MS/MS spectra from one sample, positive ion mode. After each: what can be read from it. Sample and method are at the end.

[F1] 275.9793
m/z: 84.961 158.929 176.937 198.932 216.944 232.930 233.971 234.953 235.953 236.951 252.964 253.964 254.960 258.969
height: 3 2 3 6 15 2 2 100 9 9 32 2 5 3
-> Likely inorganic or metal-containing ion. Elutes at 0.1 min.

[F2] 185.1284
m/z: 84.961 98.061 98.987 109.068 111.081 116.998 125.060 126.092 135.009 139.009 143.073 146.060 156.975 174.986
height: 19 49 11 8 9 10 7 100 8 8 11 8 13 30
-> Tentatively N-[3-(2-oxopyrrolidin-1-yl)propyl]acetamide, CC(=O)NCCCN1CCCC1=O (C9H16N2O2, [M+H]+). Elutes at 0.8 min.
Assigned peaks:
- 126.092 C7H12NO+ (loss of C2H5NO)
- 125.060 C7H9O2+ (loss of C2H8N2)
- 111.081 C7H11O+ (loss of C2H6N2O)
- 98.061 C5H8NO+ (loss of C4H9NO)
Possible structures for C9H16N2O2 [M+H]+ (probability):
- N-[3-(2-oxopyrrolidin-1-yl)propyl]acetamide, CC(=O)NCCCN1CCCC1=O, p=0.67
- not listed, p=0.33

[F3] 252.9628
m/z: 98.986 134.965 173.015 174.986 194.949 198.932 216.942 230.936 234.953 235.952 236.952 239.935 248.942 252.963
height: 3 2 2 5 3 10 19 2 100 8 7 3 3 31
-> Likely inorganic or metal-containing ion. Elutes at 0.0 min.

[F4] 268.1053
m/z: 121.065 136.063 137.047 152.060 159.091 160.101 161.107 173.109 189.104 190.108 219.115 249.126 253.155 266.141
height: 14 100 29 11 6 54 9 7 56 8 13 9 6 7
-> Likely formula C10H13N5O4 ([M+H]+, ion C10H14N5O4+). Elutes at 0.4 min.
Assigned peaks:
- 137.047 C5H5N4O+ (loss of C5H9NO3)
- 136.063 C5H6N5+ (loss of C5H8O4)
Possible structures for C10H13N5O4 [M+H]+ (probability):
- Adenosine, Nc1ncnc2c1ncn2C1OC(CO)C(O)C1O, p=0.16
- 2-(hydroxymethyl)-5-(2-imino-1H-purin-9-yl)oxolane-3,4-diol, N=c1nc2c(c[nH]1)ncn2C1OC(CO)C(O)C1O, p=0.03
- not listed, p=0.81

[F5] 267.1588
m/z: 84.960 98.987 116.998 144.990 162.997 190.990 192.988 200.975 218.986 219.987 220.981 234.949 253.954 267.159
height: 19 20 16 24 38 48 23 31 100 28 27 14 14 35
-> Tentative composition C13H24NaO4+. This scan alone may not settle the call. Some main peaks are unassigned, so the spectrum may be mixed. Elutes at 0.2 min.

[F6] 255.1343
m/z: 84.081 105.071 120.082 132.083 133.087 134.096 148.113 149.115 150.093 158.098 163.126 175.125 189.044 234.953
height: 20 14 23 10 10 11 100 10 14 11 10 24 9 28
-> Tentative composition C12H19N2O4+. This scan alone may not settle the call. Elutes at 0.8 min.
Assigned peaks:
- 175.125 C11H15N2+ (loss of CH4O4)
- 163.126 C10H15N2+ (loss of C2H4O4)
- 158.098 C11H12N+ (loss of CH7NO4)
- 150.093 C9H12NO+ (loss of C3H7NO3)
- 148.113 C10H14N+ (loss of C2H5NO4)
- 134.096 C9H12N+ (loss of C3H7NO4)
- 133.087 C6H13O3+ (loss of C6H6N2O)
- 132.083 C9H10N+ (loss of C3H9NO4)
- 120.082 C8H10N+ (loss of C4H9NO4)
- 105.071 C8H9+ (loss of C4H10N2O4)
- 84.081 C5H10N+ (loss of C7H9NO4)

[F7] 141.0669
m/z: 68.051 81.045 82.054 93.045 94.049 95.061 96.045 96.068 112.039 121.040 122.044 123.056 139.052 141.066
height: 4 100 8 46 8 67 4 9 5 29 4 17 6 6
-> Tentatively imidazole propionate, O=C(O)CCc1c[nH]cn1 (C6H8N2O2, [M+H]+). Class: Azoles. Elutes at 0.3 min.
Assigned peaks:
- 141.066 C6H9N2O2+ precursor
- 123.056 C6H7N2O+ (loss of H2O)
- 112.039 C5H6NO2+ (loss of CH3N)
- 96.045 C5H6NO+ (loss of CH3NO)
- 95.061 C5H7N2+ (loss of CH2O2)
- 93.045 C5H5N2+ (loss of CH4O2)
- 81.045 C4H5N2+ (loss of C2H4O2)
- 68.051 C4H6N+ (loss of C2H3NO2)
Possible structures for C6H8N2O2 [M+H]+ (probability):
- imidazole propionate, O=C(O)CCc1c[nH]cn1, p=0.68
- not listed, p=0.32

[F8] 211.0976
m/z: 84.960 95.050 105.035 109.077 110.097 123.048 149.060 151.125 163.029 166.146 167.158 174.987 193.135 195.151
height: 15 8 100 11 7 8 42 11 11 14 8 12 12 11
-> Tentative composition C11H15O4+. Class: Benzene and substituted derivatives. Elutes at 1.2 min.
Assigned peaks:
- 149.060 C9H9O2+ (loss of C2H6O2)
- 105.035 C7H5O+ (loss of C4H10O3)
- 95.050 C6H7O+ (loss of C5H8O3)
Possible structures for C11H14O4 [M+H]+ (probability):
- 2-(2-Hydroxyethoxy)ethyl benzoate, O=C(OCCOCCO)c1ccccc1, p=0.19
- not listed, p=0.81

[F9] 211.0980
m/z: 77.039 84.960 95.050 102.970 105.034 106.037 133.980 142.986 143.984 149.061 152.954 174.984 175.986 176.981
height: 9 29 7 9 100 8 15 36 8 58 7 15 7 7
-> Likely 2-(2-Hydroxyethoxy)ethyl benzoate, O=C(OCCOCCO)c1ccccc1 (C11H14O4, [M+H]+). Class: Benzene and substituted derivatives. Elutes at 0.2 min.
Assigned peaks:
- 149.061 C9H9O2+ (loss of C2H6O2)
- 105.034 C7H5O+ benzoyl
- 95.050 C6H7O+ (loss of C5H8O3)
- 77.039 C6H5+ phenyl
Possible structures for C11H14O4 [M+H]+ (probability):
- 2-(2-Hydroxyethoxy)ethyl benzoate, O=C(OCCOCCO)c1ccccc1, p=0.72
- not listed, p=0.28

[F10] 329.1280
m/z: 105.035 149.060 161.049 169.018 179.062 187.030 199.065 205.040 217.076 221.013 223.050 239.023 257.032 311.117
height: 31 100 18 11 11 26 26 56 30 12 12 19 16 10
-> Losses from the precursor: H2O to 311.117. Tentative formulas, best first: C16H17N4O4+, score 0.16. Elutes at 1.0 min.

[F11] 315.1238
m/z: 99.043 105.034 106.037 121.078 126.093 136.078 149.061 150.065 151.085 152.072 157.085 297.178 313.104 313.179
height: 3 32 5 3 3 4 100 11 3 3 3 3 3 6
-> Likely Diethylene glycol dibenzoate, O=C(OCCOCCOC(=O)c1ccccc1)c1ccccc1 (C18H18O5, [M+H]+). This scan alone may not settle the call. Elutes at 0.6 min.
Assigned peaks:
- 149.061 C9H9O2+ (loss of C9H10O3)
- 105.034 C7H5O+ benzoyl
Possible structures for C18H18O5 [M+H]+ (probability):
- Diethylene glycol dibenzoate, O=C(OCCOCCOC(=O)c1ccccc1)c1ccccc1, p=0.85
- not listed, p=0.15

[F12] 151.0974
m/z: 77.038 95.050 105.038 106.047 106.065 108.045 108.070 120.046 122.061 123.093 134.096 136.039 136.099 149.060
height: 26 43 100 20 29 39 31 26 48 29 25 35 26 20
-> Composition C6H15O4+; not identified further. This scan alone may not settle the call. Elutes at 0.4 min.

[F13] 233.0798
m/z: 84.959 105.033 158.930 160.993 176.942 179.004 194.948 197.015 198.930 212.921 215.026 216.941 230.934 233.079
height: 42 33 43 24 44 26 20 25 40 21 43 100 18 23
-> Likely inorganic or metal-containing ion. This scan alone may not settle the call. Elutes at 0.0 min.

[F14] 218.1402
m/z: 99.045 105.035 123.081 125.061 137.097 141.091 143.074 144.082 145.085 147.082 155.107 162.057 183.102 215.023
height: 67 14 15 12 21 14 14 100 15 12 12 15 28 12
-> Likely formula C10H16O4 ([M+NH4]+, ion C10H20NO4+). Elutes at 1.6 min.
Assigned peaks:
- 183.102 C10H15O3+ (loss of H2O + NH3)
- 155.107 C9H15O2+ (loss of CH5NO2)
- 147.082 C10H11O+ (loss of H9NO3)
- 141.091 C8H13O2+ (loss of C2H7NO2)
- 137.097 C9H13O+ (loss of CH7NO3)
- 125.061 C7H9O2+ (loss of C3H11NO2)
- 123.081 C8H11O+ (loss of C2H9NO3)
- 105.035 C7H5O+ (loss of C3H15NO3)
- 99.045 C5H7O2+ (loss of C5H13NO2)
Possible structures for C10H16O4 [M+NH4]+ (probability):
- 6,9-dioxo-decanoic acid, CC(=O)CCC(=O)CCCCC(=O)O, p=0.32
- 4-acetyl-4-hydroxyoctane-2,7-dione, CC(=O)CCC(O)(CC(C)=O)C(C)=O, p=0.03
- not listed, p=0.65

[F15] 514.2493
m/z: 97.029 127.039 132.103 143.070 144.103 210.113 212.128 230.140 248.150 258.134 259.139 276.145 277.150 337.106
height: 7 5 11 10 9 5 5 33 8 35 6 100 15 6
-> Tentative formulas, best first: C28H36NO8+, score 0.49; C21H40NO13+, score 0.47. Elutes at 0.5 min.

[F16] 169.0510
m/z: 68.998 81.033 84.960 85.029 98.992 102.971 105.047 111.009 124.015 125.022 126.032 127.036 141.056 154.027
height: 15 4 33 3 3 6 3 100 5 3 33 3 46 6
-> Tentatively 2,6-Dimethoxyquinone, COC1=CC(=O)C=C(OC)C1=O (C8H8O4, [M+H]+). Class: Organooxygen compounds. Elutes at 1.7 min.
Assigned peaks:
- 141.056 C7H9O3+ (loss of CO)
- 111.009 C5H3O3+ (loss of C3H6O)
- 68.998 C3HO2+ (loss of C5H8O2)
Possible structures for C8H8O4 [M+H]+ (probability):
- 2,6-Dimethoxyquinone, COC1=CC(=O)C=C(OC)C1=O, p=0.59
- 2,5-Dimethoxy-1,4-benzoquinone, COC1=CC(=O)C(OC)=CC1=O, p=0.14
- 4,5-dimethoxycyclohexa-3,5-diene-1,2-dione, COC1=CC(=O)C(=O)C=C1OC, p=0.05
- 3,5-dimethoxycyclohexa-3,5-diene-1,2-dione, COC1=CC(=O)C(=O)C(OC)=C1, p=0.04
- not listed, p=0.18

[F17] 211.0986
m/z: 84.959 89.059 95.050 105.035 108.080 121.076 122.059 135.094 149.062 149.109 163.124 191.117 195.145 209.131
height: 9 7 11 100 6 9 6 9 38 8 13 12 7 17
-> Tentative composition C11H15O4+. Elutes at 0.6 min.
Assigned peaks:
- 149.062 C9H9O2+ (loss of C2H6O2)
- 105.035 C7H5O+ (loss of C4H10O3)
- 95.050 C6H7O+ (loss of C5H8O3)
- 89.059 C4H9O2+ (loss of C7H6O2)
Possible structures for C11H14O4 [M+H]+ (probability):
- 2-(2-Hydroxyethoxy)ethyl benzoate, O=C(OCCOCCO)c1ccccc1, p=0.22
- (2-hydroxy-3-methoxypropyl) benzoate, COCC(O)COC(=O)c1ccccc1, p=0.11
- not listed, p=0.67

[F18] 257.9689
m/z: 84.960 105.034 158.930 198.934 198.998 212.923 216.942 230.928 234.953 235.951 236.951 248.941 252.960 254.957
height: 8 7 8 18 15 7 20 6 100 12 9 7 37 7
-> Likely inorganic or metal-containing ion. Elutes at 0.0 min.

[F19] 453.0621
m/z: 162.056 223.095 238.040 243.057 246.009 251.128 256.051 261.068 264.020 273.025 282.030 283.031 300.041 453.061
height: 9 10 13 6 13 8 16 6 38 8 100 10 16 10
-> Tentative formulas, best first: C18H17N2O10S+, score 0.20. Elutes at 1.6 min.

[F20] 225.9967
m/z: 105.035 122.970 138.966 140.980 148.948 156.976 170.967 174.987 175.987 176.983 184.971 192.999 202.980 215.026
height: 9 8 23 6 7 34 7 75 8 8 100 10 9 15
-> Likely inorganic or metal-containing ion. Elutes at 0.2 min.

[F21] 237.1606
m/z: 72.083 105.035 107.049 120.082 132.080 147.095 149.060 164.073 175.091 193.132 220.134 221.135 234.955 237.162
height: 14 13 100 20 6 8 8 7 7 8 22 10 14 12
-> Tentative composition C13H21N2O2+. Elutes at 0.6 min.
Assigned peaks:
- 237.162 C13H21N2O2+ precursor
- 220.134 C13H18NO2+ (loss of NH3)
- 164.073 C9H10NO2+ (loss of C4H11N)
- 149.060 C9H9O2+ (loss of C4H12N2)
- 132.080 C9H10N+ (loss of C4H11NO2)
- 120.082 C8H10N+ (loss of C5H11NO2)
- 107.049 C7H7O+ (loss of C6H14N2O)
- 105.035 C7H5O+ (loss of C6H16N2O)
- 72.083 C4H10N+ (loss of C9H11NO2)
Possible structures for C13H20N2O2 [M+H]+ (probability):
- N-(4-aminobutyl)-3-(4-hydroxyphenyl)propanimidic acid, NCCCCNC(=O)CCc1ccc(O)cc1, p=0.39
- not listed, p=0.61

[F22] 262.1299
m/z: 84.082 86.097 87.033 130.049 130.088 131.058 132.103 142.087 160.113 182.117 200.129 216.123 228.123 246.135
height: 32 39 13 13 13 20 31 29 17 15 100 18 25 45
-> Likely formula C11H19NO6 ([M+H]+, ion C11H20NO6+). Class: Carboxylic acids and derivatives. This scan alone may not settle the call. Elutes at 0.4 min.
Assigned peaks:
- 216.123 C10H18NO4+ (loss of CH2O2)
- 200.129 C10H18NO3+ (loss of CH2O3)
- 182.117 C10H16NO2+ (loss of CH4O4)
- 142.087 C7H12NO2+ (loss of C4H8O4)
- 132.103 C6H14NO2+ (loss of C5H6O4)
- 130.088 C6H12NO2+ (loss of C5H8O4)
- 86.097 C5H12N+ (loss of C6H8O6)
- 84.082 C5H10N+ (loss of C6H10O6)

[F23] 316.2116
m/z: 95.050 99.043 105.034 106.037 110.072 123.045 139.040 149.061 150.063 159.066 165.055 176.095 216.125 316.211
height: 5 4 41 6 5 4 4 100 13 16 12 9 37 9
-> [M+H]+ of C16H29NO5; a weak lead is COC(=O)CCC(=O)OCCN1C(C)(C)CC(O)CC1(C)C or something close to it. Elutes at 1.2 min.
Assigned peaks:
- 316.211 C16H30NO5+ precursor
- 216.125 C10H18NO4+ (loss of C6H12O)
- 176.095 C7H14NO4+ (loss of C9H16O)
- 165.055 C9H9O3+ (loss of C7H21NO2)
- 159.066 C7H11O4+ (loss of C9H19NO)
- 149.061 C9H9O2+ (loss of C7H21NO3)
- 105.034 C7H5O+
- 99.043 C5H7O2+
- 95.050 C6H7O+
Possible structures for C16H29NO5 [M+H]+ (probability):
- COC(=O)CCC(=O)OCCN1C(C)(C)CC(O)CC1(C)C, p=0.41
- C=C(CC(=O)OC)OOCCN1C(C)(C)CC(O)CC1(C)C, p=0.07
- COC(=O)CCC(=O)OCCN1C(C)(C)CCC(O)C1(C)C, p=0.05
- not listed, p=0.47

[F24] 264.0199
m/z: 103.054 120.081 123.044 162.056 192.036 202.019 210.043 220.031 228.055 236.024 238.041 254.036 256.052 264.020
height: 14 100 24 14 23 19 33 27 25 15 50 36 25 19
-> Losses from the precursor: CO to 236.024, CO2 to 220.031. Elutes at 1.6 min.

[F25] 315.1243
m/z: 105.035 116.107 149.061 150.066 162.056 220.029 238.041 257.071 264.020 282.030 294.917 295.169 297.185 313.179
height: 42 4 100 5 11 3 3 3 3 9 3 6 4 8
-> Likely Diethylene glycol dibenzoate, O=C(OCCOCCOC(=O)c1ccccc1)c1ccccc1 (C18H18O5, [M+H]+). This scan alone may not settle the call. Elutes at 1.7 min.
Assigned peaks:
- 149.061 C9H9O2+ (loss of C9H10O3)
- 105.035 C7H5O+ benzoyl
Possible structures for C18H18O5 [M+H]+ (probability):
- Diethylene glycol dibenzoate, O=C(OCCOCCOC(=O)c1ccccc1)c1ccccc1, p=0.76
- not listed, p=0.24

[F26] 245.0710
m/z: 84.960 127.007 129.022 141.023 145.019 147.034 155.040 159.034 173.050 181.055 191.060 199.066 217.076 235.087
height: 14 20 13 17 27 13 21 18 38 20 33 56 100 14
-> Likely metal adduct ion. This scan alone may not settle the call. Elutes at 0.9 min.

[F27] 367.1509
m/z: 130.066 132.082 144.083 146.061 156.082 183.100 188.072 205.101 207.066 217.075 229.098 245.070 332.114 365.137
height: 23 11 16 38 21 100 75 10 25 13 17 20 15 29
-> Likely formula C17H22N2O7 ([M+H]+, ion C17H23N2O7+). Elutes at 0.9 min.
Assigned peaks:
- 332.114 C17H18NO6+ (loss of H2O + NH3)
- 229.098 C13H13N2O2+ (loss of C4H10O5)
- 217.075 C15H9N2+ (loss of C2H14O7)
- 207.066 C11H11O4+ (loss of C6H12N2O3)
- 205.101 C16H13+ (loss of CH10N2O7)
- 188.072 C11H10NO2+ (loss of C6H13NO5)
- 183.100 C5H15N2O5+ (loss of C12H8O2)
- 156.082 C11H10N+
- 146.061 C9H8NO+
- 144.083 C10H10N+
- 132.082 C9H10N+
- 130.066 C9H8N+

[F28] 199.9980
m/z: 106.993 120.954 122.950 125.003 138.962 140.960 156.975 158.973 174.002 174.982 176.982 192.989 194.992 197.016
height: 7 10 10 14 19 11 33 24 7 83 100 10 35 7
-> Likely inorganic or metal-containing ion. Elutes at 0.1 min.

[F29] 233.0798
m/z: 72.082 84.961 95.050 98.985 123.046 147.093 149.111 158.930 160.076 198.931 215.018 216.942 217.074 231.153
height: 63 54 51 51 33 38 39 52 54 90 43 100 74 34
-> Composition C11H14NaO4+; not identified further. Another ion of the same compound would help confirm this. Some main peaks are unassigned, so the spectrum may be mixed. Elutes at 1.3 min.

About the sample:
Organism: Homo sapiens
Acquired on: impact
Preparation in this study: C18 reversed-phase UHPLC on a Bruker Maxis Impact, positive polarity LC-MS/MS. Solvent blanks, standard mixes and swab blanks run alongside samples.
Sample: material: Urine; method: C18 RP-UHPLC, positive mode, Bruker Maxis Impact
Study: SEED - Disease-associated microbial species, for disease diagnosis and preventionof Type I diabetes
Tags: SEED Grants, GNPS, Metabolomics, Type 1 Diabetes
